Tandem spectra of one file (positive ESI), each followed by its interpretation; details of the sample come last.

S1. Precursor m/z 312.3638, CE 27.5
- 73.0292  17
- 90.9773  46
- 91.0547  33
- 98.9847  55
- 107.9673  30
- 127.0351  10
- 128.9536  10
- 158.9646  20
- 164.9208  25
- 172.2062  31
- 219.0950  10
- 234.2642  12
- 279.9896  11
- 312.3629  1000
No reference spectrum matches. Formula: undetermined. By mass alone: 172.2062 C11H26N+, 91.0547 C7H7+, 73.0292 C3H5O2+. Possible markers: 91.0547 (benzyl or tropylium). Elutes at 0.0 min.

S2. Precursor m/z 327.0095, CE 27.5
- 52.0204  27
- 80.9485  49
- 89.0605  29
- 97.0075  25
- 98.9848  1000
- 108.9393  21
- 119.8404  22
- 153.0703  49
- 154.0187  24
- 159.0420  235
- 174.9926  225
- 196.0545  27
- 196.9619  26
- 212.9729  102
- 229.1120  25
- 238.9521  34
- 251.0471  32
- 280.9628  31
Best ion formula, uncertain: C9H19Cl3O4P+. The spectrum may be mixed. Elutes at 0.0 min.

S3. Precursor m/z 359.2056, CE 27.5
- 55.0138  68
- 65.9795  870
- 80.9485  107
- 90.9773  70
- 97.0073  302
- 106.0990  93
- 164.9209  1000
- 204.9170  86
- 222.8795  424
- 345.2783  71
Best ion formula, uncertain: C21H28NO4+. The selected precursor is its M+1 isotope peak. The spectrum may be mixed. Elutes at 0.1 min.

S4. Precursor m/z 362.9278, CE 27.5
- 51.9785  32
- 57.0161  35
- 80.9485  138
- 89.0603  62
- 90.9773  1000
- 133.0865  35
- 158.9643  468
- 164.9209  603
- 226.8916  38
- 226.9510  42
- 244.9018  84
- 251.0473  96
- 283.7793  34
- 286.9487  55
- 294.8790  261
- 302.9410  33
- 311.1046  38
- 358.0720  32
Likely inorganic or metal-containing ion. The spectrum may be mixed. Elutes at 0.0 min.

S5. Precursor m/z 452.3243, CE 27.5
- 57.0707  97 = C4H9+ (piece *CCCC)
- 89.0604  876 = C4H9O2+
- 97.0080  153
- 101.0968  124 = C6H13O+ (piece *CCOCCCC)
- 107.0707  222 = C4H11O3+
- 133.0864  116 = C6H13O3+
- 145.1227  730 = C8H17O2+ (piece *CCOCCOCCCC)
- 149.1176  183 = C7H17O3+
- 155.0706  828 = C8H11O3+
- 157.0864  153 = C8H13O3+
- 163.1331  1000 = C8H19O3+ (piece *OCCOCCOCCCC)
- 164.9210  87
- 173.0813  122 = C8H13O4+
- 217.1072  284 = C10H17O5+
- 239.1493  190 = C10H23O6+
- 255.1592  175
- 261.1341  139
- 317.1962  379
Likely Bis[2-(2-butoxyethoxy)ethyl] hexandioate, CCCCOCCOCCOC(=O)CCCCC(=O)OCCOCCOCCCC (C22H42O8, [M+NH4]+). Elutes at 0.0 min.
Ranked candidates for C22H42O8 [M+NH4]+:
  Bis[2-(2-butoxyethoxy)ethyl] hexandioate, CCCCOCCOCCOC(=O)CCCCC(=O)OCCOCCOCCCC, p=0.70
  not listed, p=0.30

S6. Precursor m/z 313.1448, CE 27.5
- 57.0707  47 = C4H9+
- 59.0500  39
- 90.9773  28
- 91.0549  1000 = C7H7+
- 97.0077  62
- 149.0236  373 = C8H5O3+
- 159.0210  111
- 164.9214  26
- 167.0340  22
- 191.0704  41 = C11H11O3+
- 209.0815  77 = C11H13O4+
- 215.0840  75
- 236.9985  23
- 275.1411  35
Likely Benzyl butyl phthalate, CCCCOC(=O)c1ccccc1C(=O)OCc1ccccc1 or a close isomer (C19H20O4, [M+H]+). Class: Benzene and substituted derivatives. Elutes at 0.0 min.
Ranked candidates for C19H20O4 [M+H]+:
  Benzyl butyl phthalate, CCCCOC(=O)c1ccccc1C(=O)OCc1ccccc1, p=0.83
  not listed, p=0.17

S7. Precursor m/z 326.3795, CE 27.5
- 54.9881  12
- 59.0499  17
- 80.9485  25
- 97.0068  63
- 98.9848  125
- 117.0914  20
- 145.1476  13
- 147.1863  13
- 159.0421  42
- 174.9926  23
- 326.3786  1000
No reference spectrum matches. Formula: undetermined. By mass alone: 117.0914 C6H13O2+, 59.0499 C3H7O+. Elutes at 0.0 min.

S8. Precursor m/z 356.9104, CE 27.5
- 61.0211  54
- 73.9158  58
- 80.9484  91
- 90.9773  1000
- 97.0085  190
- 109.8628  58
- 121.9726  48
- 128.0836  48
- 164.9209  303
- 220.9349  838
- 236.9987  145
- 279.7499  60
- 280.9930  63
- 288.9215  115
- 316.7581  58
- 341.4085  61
Likely inorganic or metal-containing ion. Elutes at 0.1 min.

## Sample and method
Organism or sample type: Homo sapiens
MS platform: Thermo Q Exactive Orbitrap
This injection: treatment: adipogenic differentiation cocktail; time: day 19; extract: hexane phase; method: hexane phase; reversed phase C18; positive mode; material: Adipocyte spheroids; strain: TERT-hWA
Study: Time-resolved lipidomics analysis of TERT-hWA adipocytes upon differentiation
